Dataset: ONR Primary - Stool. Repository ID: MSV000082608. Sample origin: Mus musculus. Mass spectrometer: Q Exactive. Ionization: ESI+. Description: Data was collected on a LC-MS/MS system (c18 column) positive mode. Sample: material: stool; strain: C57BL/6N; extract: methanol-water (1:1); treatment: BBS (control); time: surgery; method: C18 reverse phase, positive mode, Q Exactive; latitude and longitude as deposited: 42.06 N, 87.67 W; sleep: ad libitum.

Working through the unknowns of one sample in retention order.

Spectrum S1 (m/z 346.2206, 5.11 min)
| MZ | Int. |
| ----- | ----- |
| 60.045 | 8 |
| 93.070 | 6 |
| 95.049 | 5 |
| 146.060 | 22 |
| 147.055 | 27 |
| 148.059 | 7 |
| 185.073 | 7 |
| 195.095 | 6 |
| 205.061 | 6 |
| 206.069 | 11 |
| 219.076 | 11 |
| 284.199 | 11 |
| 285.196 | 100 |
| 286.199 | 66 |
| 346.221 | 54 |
Best ion formula, uncertain: C20H29N2O3+. The selected precursor is its M+1 isotope peak. Estimated probability 0.76.

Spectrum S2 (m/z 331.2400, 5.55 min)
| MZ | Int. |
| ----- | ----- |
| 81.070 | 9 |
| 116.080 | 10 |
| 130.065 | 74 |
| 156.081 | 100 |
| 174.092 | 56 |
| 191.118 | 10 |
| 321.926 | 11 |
Best ion formula, uncertain: C20H31N2O2+. Estimated probability 0.72.
Peaks:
- 81.070 C6H9+
- 130.065 C9H8N+
- 156.081 C11H10N+ (loss of C9H21NO2)
- 174.092 C11H12NO+ (loss of C9H19NO)
- 191.118 C11H15N2O+ (loss of C9H16O)

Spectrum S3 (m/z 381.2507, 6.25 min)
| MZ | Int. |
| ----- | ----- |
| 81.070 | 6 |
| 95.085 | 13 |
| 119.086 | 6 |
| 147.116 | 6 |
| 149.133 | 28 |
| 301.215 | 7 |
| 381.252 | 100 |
By mass alone: 149.133 C11H17+, 147.116 C11H15+, 119.086 C9H11+, 95.085 C7H11+, 81.070 C6H9+.

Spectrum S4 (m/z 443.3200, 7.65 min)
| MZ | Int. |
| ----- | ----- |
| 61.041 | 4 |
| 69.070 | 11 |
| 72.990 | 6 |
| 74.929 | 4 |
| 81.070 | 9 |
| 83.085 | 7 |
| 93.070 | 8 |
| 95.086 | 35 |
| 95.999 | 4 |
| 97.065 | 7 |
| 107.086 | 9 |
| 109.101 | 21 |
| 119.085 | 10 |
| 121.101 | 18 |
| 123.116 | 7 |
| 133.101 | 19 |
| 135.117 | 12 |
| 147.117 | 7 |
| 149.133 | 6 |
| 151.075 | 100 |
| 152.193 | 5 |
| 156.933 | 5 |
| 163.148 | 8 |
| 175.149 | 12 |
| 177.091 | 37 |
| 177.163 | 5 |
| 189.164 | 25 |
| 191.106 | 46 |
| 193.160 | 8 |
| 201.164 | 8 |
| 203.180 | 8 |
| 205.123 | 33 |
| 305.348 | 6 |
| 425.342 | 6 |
By mass alone: 163.148 C12H19+, 149.133 C11H17+, 147.117 C11H15+, 135.117 C10H15+, 133.101 C10H13+, 123.116 C9H15+, 121.101 C9H13+, 119.085 C9H11+, 109.101 C8H13+, 107.086 C8H11+, 97.065 C6H9O+, 95.086 C7H11+, 93.070 C7H9+, 83.085 C6H11+, 81.070 C6H9+, 69.070 C5H9+.

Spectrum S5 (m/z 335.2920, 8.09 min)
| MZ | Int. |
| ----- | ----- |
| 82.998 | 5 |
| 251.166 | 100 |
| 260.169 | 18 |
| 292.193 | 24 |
Best ion formula, uncertain: C20H40NaO2+. Some main peaks are unassigned, so the spectrum may be mixed.

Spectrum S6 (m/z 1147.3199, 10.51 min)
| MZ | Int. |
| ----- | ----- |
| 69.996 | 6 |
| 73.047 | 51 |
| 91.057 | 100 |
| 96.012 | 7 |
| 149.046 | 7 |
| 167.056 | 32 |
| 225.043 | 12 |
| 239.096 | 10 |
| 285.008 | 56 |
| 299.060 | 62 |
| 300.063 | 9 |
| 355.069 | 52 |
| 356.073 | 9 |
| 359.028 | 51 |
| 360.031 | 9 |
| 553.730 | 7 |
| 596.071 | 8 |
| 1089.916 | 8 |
Likely siloxane background ion. Estimated probability 0.95.
